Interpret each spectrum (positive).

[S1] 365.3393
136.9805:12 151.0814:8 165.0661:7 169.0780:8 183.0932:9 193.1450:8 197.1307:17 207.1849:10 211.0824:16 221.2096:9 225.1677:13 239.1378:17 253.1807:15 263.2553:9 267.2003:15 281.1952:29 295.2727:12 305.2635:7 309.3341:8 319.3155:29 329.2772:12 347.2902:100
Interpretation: Composition C24H45O2+; not identified further. This scan alone may not settle the call. Some main peaks are unassigned, so the spectrum may be mixed. RT 2190 s.

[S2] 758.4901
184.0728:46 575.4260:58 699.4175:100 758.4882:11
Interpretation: A weak lead: PC 30:1;O2, C38H74NO10P, [M+Na]+. Confidence 0.92. RT 2175 s.
Annotated peaks: 758.4882 precursor; 699.4175 C35H65NaO10P+; 575.4260 C33H60NaO6+

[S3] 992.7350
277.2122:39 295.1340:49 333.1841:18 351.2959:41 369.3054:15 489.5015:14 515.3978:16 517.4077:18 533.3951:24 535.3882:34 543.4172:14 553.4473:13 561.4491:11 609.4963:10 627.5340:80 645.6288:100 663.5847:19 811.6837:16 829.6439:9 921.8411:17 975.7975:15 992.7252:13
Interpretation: Ion formula probably C57H102NO12+. This scan alone may not settle the call. Confidence 0.72. RT 2187 s.
Annotated peaks: 992.7252 precursor; 645.6288 C47H81+; 627.5340 C41H71O4+; 609.4963 C36H67NO6+•; 561.4491 C35H61O5+; 517.4077 C29H57O7+; 515.3978 C32H53NO4+•; 489.5015 C34H65O+; 333.1841 C23H25O2+; 295.1340 C22H17N+•

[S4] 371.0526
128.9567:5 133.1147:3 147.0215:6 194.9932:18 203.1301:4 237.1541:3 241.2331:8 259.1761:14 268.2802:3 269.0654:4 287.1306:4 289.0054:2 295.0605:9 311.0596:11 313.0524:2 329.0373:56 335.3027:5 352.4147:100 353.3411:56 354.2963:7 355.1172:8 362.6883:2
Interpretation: Reads as metal adduct ion. This scan alone may not settle the call. Confidence 0.76. RT 2180 s.

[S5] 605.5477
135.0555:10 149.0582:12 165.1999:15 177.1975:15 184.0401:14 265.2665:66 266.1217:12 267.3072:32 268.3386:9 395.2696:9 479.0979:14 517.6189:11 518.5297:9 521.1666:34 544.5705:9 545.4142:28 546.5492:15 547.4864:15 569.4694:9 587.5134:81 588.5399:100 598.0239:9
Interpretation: Ion formula probably C39H73O4+. This scan alone may not settle the call. RT 2166 s.

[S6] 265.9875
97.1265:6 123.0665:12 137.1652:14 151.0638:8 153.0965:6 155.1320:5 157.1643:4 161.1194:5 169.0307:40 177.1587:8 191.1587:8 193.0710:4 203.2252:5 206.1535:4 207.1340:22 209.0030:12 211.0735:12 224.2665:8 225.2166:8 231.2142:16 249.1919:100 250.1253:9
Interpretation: Reads as inorganic or metal-containing ion. This scan alone may not settle the call. Confidence 0.78. RT 2164 s.

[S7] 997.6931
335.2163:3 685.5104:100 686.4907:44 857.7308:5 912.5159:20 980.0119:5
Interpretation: Ion formula probably C57H98NaO12+. RT 2167 s.
Annotated peaks: 685.5104 C35H73O12+

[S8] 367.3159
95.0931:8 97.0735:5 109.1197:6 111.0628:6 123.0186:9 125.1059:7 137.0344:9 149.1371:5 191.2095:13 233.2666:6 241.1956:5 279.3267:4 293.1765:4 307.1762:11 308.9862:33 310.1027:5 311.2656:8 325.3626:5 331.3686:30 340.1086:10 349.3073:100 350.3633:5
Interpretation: A weak lead: MG O-18:0, C21H44O3, [M+Na]+. This ion alone may not settle the call. Confidence 0.60. RT 2171 s.
Annotated peaks: 349.3073 C21H42NaO2+

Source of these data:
Organism: Homo sapiens
Instrument: LTQ Orbitrap Velos
Preparation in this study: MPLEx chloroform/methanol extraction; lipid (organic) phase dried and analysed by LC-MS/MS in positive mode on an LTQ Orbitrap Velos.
Material: Calu-3 2B4 cells
Treatment: MERS-CoV delta35 mutant infection
Method: lipidomics, positive mode
Time: 0 hours
Data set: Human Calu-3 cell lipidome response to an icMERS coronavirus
